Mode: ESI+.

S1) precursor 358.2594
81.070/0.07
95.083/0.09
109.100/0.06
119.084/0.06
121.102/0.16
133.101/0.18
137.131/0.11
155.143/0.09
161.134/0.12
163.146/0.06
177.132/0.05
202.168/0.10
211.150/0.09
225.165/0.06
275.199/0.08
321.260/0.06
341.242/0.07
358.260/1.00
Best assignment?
Tentative composition C19H36NO5+. It comes off at 4.5 min.

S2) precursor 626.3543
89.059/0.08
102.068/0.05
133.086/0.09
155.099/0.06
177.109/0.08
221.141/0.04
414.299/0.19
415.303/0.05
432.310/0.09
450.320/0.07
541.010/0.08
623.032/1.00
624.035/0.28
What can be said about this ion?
Tentative composition C32H52NO11+. Some main peaks are unassigned, so the spectrum may be mixed. It comes off at 4.4 min.

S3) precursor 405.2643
97.067/0.06
121.082/0.06
149.024/0.08
155.084/0.06 C12H11+
161.139/0.06
193.054/0.05
211.143/0.12
253.169/0.07
317.117/0.06
341.058/0.08
351.230/0.13 C24H31O2+ (3 H2O lost)
356.658/0.06
369.243/0.60 C24H33O3+ (2 H2O lost)
389.252/0.07
397.718/0.06
401.125/0.07
403.143/0.09
405.263/1.00 C24H37O5+ (precursor)
What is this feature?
Tentative composition C24H37O5+. It comes off at 4.3 min.

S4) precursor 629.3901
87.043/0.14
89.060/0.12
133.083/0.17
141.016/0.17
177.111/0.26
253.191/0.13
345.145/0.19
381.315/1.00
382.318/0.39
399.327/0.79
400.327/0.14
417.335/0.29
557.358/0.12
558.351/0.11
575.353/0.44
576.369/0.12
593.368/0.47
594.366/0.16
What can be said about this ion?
The ion is C33H57O11+. This scan alone may not settle the call. It comes off at 4.5 min.

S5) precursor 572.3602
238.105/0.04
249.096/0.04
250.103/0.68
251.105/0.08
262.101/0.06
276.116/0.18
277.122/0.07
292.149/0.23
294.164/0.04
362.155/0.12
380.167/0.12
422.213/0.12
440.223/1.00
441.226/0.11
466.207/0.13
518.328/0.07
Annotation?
Tentative composition C33H50NO7+. This scan alone may not settle the call. It comes off at 4.6 min.

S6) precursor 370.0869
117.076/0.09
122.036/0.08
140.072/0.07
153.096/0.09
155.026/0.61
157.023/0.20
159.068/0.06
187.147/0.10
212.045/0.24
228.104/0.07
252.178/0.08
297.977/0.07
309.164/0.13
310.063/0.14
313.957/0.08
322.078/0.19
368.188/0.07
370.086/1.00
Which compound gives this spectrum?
Tentative composition C17H21ClNO4S+. It comes off at 4.6 min.

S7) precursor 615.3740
129.091/0.19 C7H13O2+
133.089/0.08
177.110/0.10
187.146/0.07
215.177/0.10
253.195/0.12 C19H25+
257.190/0.07 C18H25O+
349.283/0.12
367.298/0.23
385.311/1.00 C26H41O2+
386.314/0.31
403.319/0.64 C26H43O3+
404.323/0.25
421.329/0.15 C26H45O4+
561.347/0.11
562.351/0.07
579.352/0.17 C32H51O9+ (2 H2O lost)
580.353/0.11
Annotation?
Likely formula C32H54O11 ([M+H]+, ion C32H55O11+). This scan alone may not settle the call. It comes off at 4.3 min.

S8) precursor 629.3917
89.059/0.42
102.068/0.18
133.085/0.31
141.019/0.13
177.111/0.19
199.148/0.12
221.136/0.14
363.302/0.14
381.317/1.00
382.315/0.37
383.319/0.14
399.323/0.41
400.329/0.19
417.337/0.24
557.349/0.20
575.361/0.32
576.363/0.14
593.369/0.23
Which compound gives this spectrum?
Tentative composition C33H57O11+. This scan alone may not settle the call. It comes off at 4.5 min.

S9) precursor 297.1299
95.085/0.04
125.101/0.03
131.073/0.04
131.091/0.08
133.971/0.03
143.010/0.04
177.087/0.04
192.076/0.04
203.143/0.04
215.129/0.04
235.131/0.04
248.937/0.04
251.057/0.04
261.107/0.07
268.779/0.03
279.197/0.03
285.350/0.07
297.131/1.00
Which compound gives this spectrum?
The ion is C13H22NaO6+. This scan alone may not settle the call. It comes off at 4.4 min.

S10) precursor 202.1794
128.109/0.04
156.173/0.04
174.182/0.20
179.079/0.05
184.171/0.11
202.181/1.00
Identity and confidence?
Tentative composition C11H24NO2+. It comes off at 4.5 min.

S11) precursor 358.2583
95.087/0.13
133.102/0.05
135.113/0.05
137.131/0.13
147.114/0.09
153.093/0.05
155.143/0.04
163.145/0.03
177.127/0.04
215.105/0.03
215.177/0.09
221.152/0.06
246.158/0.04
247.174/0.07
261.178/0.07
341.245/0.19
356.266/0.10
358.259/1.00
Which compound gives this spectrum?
Tentative composition C19H36NO5+. This scan alone may not settle the call. It comes off at 4.4 min.

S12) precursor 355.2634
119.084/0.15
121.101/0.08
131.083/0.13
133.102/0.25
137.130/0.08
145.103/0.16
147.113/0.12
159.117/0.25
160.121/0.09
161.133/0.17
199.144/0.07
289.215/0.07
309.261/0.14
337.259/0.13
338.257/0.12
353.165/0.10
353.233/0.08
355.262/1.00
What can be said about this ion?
Tentative composition C24H35O2+. Possibly formed in the source. It comes off at 4.3 min.

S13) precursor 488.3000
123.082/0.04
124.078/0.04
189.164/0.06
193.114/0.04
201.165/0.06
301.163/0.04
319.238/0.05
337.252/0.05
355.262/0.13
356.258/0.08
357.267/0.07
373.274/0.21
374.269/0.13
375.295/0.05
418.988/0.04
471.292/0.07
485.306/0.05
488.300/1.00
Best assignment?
Tentative composition C28H42NO6+. It comes off at 4.4 min.

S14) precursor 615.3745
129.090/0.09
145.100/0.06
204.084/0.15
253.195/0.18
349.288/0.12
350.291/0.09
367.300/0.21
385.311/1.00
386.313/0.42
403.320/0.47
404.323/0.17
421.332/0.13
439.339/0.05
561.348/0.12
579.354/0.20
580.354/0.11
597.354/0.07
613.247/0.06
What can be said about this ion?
The ion is C32H55O11+. This scan alone may not settle the call. It comes off at 4.3 min.

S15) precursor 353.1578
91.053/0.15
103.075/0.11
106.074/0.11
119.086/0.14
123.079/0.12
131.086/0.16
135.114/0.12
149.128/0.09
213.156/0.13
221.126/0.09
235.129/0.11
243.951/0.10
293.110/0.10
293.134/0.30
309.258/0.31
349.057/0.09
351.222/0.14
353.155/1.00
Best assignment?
The ion is C16H26NaO7+. This scan alone may not settle the call. It comes off at 4.3 min.

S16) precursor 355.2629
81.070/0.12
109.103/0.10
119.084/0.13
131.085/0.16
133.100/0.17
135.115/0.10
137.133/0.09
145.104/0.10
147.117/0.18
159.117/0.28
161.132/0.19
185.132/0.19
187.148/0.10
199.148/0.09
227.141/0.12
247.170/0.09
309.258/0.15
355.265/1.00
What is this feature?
Losses from the precursor: CH2O2 to 309.258. Candidate ion formulas, none certain: C24H35O2+ (60% of fragment height). Assuming C24H35O2+: fragment formulas: 309.258 C23H33+, 199.148 C15H19+, 187.148 C14H19+, 185.132 C14H17+, 161.132 C12H17+, 159.117 C12H15+, 147.117 C11H15+, 137.133 C10H17+, 133.100 C10H13+, 131.085 C10H11+, 81.070 C6H9+. It comes off at 4.3 min.

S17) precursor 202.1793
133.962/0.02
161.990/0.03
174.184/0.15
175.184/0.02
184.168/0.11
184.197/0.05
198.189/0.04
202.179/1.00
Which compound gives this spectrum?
Tentative composition C11H24NO2+. It comes off at 4.5 min.

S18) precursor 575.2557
89.058/0.21
102.067/0.18
124.080/0.15
133.086/0.20
146.097/0.10
177.114/0.11
199.125/0.09
249.094/0.09
250.102/0.64 C17H13FN+
276.118/0.25 C19H15FN+
292.152/0.17 C16H22NO4+
357.271/0.11
380.165/0.16
422.213/0.10 C26H29FNO3+
440.223/0.99
441.225/0.26
466.204/0.19 C30H27FN2O2+•
575.256/1.00 C33H36FN2O6+ (precursor)
Which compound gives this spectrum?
[M+H]+ of C33H35FN2O6; probably para-Hydroxyatorvastatin, CC(C)c1c(C(=O)Nc2ccc(O)cc2)c(-c2ccccc2)c(-c2ccc(F)cc2)n1CCC(O)CC(O)CC(=O)O or a near isomer. Class: Pyrroles. It comes off at 4.6 min.
Candidates for C33H35FN2O6 [M+H]+, with the chance of each: para-Hydroxyatorvastatin, CC(C)c1c(C(=O)Nc2ccc(O)cc2)c(-c2ccccc2)c(-c2ccc(F)cc2)n1CCC(O)CC(O)CC(=O)O: 0.42; ortho-Hydroxyatorvastatin, CC(C)c1c(C(=O)Nc2ccccc2O)c(-c2ccccc2)c(-c2ccc(F)cc2)n1CCC(O)CC(O)CC(=O)O: 0.12; something else: 0.46

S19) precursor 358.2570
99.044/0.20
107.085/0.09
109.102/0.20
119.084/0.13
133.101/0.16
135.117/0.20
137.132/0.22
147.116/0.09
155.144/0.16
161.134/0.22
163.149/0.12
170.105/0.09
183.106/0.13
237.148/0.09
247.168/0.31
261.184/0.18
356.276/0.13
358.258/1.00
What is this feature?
Tentative composition C19H36NO5+. This scan alone may not settle the call. It comes off at 4.4 min.

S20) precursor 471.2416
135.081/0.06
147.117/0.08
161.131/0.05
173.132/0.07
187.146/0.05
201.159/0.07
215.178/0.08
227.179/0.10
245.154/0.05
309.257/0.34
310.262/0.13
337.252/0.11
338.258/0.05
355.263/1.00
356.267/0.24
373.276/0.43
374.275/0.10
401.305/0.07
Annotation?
Likely formula C24H38O7S ([M+H]+, ion C24H39O7S+). Some main peaks are unassigned, so the spectrum may be mixed. It comes off at 4.3 min.

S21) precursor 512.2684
76.039/1.00 C2H6NO2+
89.060/0.18
102.066/0.45
119.087/0.19
131.087/0.34
145.104/0.33 C8H17S+
147.114/0.35
157.098/0.28
159.116/0.26 C12H15+
211.153/0.21
241.192/0.18
311.270/0.28
321.258/0.61 C24H33+
339.272/0.61 C21H39OS+
340.264/0.23 C23H34NO+
395.256/0.45
414.301/0.53 C26H40NO3+ (H2O4S lost)
512.268/1.00 C26H42NO7S+ (precursor)
What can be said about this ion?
Tentative composition C26H42NO7S+. Class: Steroids and steroid derivatives. It comes off at 4.3 min.
Candidates, with the chance of each: CC(CCC(=O)NCC(=O)O)C1CCC2C3CC=C4CC(OS(=O)(=O)O)CCC4(C)C3CCC12C as [M+H]+: 0.21; CC(CCC(=O)NCC(=O)O)C1CCC2C3C(O)CC4CC(OS(=O)(=O)O)CCC4(C)C3CCC12C as [M+H-H2O]+: 0.05; glycodeoxycholic acid 3-sulfate, CC(CCC(=O)NCC(=O)O)C1CCC2C3CCC4CC(OS(=O)(=O)O)CCC4(C)C3CC(O)C12C as [M+H-H2O]+: 0.03; something else: 0.71

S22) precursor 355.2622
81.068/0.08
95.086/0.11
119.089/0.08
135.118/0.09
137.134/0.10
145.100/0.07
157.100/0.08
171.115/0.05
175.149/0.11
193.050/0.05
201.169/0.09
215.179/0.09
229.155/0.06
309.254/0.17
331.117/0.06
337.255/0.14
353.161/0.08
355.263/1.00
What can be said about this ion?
The ion is C24H35O2+. Possibly formed in the source. It comes off at 4.3 min.

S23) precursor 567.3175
133.087/0.09
145.101/0.14 C11H13+
146.092/0.08
147.115/0.10
215.181/0.20
309.257/0.53 C23H33+
310.262/0.16
337.249/0.24
355.261/0.88 C24H35O2+
356.267/0.20
357.274/0.12
373.274/0.84 C24H37O3+
374.279/0.18
391.283/1.00 C24H39O4+
392.285/0.27
411.198/0.14
429.210/0.09 C21H33O9+
527.183/0.14
Annotation?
Likely formula C30H46O10 ([M+H]+, ion C30H47O10+). Class: Steroids and steroid derivatives. It comes off at 4.5 min.
Candidates for C30H46O10 [M+H]+, with the chance of each: CC(CCC(=O)O)C1CCC2C3CCC4CC(OC(=O)C(O)C(O)C(O)C(O)C=O)CCC4(C)C3CC(=O)C12C (in silico): 0.12; something else: 0.88

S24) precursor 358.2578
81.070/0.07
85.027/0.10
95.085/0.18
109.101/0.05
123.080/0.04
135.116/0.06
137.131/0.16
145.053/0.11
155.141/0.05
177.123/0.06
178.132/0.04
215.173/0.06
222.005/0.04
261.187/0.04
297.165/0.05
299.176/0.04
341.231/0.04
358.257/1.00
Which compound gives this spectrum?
Tentative composition C19H36NO5+. This scan alone may not settle the call. It comes off at 4.5 min.

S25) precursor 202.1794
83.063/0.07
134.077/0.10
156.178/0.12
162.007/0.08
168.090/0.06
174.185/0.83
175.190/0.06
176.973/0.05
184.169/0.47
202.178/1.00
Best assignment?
Losses from the precursor: H2O to 184.169, CO to 174.185. Candidate ion formulas, none certain: C11H24NO2+ (45% of fragment height). The first would be C11H23NO2 as [M+H]+. Assuming C11H24NO2+: assigned ions: 184.169 C11H22NO+, 174.185 C10H24NO+. It comes off at 4.5 min.

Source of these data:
Organism or sample type: Homo sapiens
MS platform: maXis impact HD
Study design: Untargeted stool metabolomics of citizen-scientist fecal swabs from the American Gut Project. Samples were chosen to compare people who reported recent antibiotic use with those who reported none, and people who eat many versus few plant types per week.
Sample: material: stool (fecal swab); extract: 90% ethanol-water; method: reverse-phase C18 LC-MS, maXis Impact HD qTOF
Project: American Gut Phase 1 - Metabolomics
Repository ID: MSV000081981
